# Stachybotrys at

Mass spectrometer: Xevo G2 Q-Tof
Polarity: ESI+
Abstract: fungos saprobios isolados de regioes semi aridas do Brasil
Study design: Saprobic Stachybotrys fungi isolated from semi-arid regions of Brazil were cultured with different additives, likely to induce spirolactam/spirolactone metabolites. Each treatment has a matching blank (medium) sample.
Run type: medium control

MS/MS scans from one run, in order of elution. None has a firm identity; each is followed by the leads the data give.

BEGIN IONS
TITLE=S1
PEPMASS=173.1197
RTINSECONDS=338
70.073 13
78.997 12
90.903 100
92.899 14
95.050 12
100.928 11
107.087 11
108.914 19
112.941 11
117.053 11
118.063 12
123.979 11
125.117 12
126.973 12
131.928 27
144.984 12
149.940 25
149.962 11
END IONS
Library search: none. No confident formula.

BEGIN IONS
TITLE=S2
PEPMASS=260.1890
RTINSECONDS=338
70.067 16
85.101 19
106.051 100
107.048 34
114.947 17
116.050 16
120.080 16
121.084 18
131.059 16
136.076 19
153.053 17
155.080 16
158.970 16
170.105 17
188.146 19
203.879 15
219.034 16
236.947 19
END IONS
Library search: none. No confident formula. Low-mass fragments fit 85.101 C6H13+.

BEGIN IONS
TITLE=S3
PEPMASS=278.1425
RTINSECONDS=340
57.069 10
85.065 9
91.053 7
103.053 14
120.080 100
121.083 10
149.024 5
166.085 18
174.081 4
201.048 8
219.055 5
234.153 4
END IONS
Likely formula C15H19NO4 ([M+H]+, ion C15H20NO4+). This scan alone may not settle the call.
Peaks: 166.085 C9H12NO2+; 120.080 C8H10N+; 103.053 C8H7+; 91.053 C7H7+; 85.065 C5H9O+; 57.069 C4H9+
